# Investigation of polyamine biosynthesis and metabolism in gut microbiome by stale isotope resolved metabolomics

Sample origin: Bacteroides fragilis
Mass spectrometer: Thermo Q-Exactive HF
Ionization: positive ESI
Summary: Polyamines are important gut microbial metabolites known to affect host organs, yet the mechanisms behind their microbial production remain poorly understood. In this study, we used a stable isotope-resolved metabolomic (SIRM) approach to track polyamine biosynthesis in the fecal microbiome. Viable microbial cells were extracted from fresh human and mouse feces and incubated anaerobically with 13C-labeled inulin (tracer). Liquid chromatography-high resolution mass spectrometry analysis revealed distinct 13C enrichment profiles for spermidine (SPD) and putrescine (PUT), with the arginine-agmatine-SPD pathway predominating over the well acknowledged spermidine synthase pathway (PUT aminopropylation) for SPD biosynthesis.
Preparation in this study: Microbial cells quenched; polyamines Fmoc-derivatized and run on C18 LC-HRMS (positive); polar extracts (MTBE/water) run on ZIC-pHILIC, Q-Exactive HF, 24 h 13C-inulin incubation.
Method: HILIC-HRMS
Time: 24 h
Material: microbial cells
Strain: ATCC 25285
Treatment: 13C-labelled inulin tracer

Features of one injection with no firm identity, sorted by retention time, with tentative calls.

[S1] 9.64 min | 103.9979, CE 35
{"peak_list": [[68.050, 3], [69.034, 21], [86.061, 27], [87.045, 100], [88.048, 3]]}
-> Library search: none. No formula scored well.

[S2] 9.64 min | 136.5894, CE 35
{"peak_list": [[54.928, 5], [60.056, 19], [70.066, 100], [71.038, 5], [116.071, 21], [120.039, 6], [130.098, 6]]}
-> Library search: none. No formula scored well.

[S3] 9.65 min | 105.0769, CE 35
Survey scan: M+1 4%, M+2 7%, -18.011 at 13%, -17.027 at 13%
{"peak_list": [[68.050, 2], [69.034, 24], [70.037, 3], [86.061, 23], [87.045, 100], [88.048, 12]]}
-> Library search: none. No formula scored well.

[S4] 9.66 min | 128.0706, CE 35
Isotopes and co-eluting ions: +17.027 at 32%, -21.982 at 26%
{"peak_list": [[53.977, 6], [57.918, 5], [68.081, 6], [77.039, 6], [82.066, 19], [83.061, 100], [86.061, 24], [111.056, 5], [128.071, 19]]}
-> The ion is C6H10NO2+. Some main peaks are unassigned, so the spectrum may be mixed.

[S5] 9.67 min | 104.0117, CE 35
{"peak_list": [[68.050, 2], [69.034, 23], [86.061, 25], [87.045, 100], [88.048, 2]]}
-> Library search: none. No formula scored well. The spectrum may be mixed.

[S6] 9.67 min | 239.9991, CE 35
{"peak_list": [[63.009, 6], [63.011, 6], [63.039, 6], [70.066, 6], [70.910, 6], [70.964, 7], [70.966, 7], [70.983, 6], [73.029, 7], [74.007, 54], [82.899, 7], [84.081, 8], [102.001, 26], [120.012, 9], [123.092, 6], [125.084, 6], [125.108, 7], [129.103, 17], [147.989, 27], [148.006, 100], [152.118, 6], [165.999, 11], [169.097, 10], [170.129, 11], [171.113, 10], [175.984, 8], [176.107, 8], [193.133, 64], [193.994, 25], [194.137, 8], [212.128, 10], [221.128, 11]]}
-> Best ion formula, uncertain: C6H10NO5S2+. Estimated probability 0.63.
Peak formulas, by exact mass: 193.994 C5H8NO3S2+ loss of CH2O2; 175.984 C5H6NO2S2+ loss of CH2O2 + H2O; 165.999 C4H8NO2S2+ loss of C2H2O3; 148.006 C4H6NO3S+ loss of C2H4O2S; 147.989 C4H6NOS2+ loss of C2H4O4; 120.012 C3H6NO2S+; 102.001 C3H4NOS+; 84.081 C5H10N+; 74.007 C2H4NS+; 73.029 C3H5O2+; 70.066 C4H8N+

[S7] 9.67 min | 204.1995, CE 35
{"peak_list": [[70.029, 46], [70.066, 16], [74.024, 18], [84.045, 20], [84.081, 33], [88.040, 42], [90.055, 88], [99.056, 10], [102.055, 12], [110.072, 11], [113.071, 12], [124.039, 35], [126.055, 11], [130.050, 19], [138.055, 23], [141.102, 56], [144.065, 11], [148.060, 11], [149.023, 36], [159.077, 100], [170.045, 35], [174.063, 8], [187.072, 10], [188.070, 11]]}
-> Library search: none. No formula scored well.

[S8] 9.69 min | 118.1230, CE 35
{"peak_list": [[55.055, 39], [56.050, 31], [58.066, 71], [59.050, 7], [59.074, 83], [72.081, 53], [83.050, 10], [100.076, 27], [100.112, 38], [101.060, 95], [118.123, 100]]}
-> The ion is C6H16NO+. Likely class: Organonitrogen compounds. Estimated probability 1.00. The spectrum may be mixed.
Candidates for C6H16NO [M]+, with the chance of each: 2-methylcholine, CC(O)C[N+](C)(C)C, p=30%; other, p=70%
Peak formulas, by exact mass: 118.123 precursor; 100.112 C6H14N+ loss of H2O; 72.081 C4H10N+ loss of C2H6O; 59.050 C3H7O+ loss of C3H9N; 58.066 C3H8N+ loss of C3H8O; 56.050 C3H6N+ loss of C3H10O; 55.055 C4H7+ loss of C2H9NO

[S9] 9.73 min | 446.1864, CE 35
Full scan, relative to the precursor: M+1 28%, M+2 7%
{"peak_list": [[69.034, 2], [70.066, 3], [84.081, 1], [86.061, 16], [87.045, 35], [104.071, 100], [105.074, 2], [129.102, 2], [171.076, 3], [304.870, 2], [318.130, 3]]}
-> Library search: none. Tentative formulas, best first: C29H24N3O2+ (86% of fragment height). Small ions: 104.071 C4H10NO2+, 87.045 C4H7O2+, 86.061 C4H8NO+.

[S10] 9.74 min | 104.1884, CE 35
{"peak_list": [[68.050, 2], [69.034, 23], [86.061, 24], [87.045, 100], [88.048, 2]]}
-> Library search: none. No formula scored well. The spectrum may be mixed.

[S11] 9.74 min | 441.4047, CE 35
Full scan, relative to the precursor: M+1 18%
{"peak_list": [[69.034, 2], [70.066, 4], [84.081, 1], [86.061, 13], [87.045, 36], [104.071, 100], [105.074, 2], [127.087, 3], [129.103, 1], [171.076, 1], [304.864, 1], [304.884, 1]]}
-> Best ion formula, uncertain: C26H53N2O3+. Estimated probability 0.66.
Peak formulas, by exact mass: 104.071 C4H10NO2+; 87.045 C4H7O2+; 86.061 C4H8NO+; 70.066 C4H8N+

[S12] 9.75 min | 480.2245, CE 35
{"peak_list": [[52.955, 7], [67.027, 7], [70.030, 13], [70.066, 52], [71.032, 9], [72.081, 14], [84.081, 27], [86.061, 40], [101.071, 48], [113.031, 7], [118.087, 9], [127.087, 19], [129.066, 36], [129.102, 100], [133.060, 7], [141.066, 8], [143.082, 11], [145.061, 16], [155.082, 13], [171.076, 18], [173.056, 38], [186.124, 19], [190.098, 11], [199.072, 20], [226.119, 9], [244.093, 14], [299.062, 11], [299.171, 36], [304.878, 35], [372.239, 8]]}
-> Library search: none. No formula scored well. Small ions: 173.056 C6H9N2O4+, 171.076 C7H11N2O3+, 155.082 C7H11N2O2+, 145.061 C5H9N2O3+, 143.082 C6H11N2O2+, 141.066 C6H9N2O2+, 129.102 C6H13N2O+, 129.066 C5H9N2O2+, 127.087 C6H11N2O+, 118.087 C5H12NO2+, 101.071 C4H9N2O+, 86.061 C4H8NO+, 84.081 C5H10N+, 72.081 C4H10N+, 70.066 C4H8N+, 70.030 C3H4NO+.

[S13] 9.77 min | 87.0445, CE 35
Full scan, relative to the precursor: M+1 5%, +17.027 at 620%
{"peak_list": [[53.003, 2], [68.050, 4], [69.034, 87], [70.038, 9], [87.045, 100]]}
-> Best ion formula, uncertain: C4H7O2+. Estimated probability 0.83.
Peak formulas, by exact mass: 87.045 precursor; 69.034 C4H5O+ loss of H2O

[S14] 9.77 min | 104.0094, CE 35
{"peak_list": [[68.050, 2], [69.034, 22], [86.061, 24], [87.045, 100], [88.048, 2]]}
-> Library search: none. No formula scored well. The spectrum may be mixed.

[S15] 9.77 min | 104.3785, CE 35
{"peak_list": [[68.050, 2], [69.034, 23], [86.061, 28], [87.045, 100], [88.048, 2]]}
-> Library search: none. No formula scored well. The spectrum may be mixed.

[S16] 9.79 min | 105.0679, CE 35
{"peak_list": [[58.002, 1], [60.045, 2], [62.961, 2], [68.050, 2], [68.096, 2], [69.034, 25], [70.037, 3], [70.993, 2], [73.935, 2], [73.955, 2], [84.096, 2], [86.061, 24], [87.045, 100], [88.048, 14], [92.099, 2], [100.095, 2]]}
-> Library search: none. No formula scored well. The spectrum may be mixed.
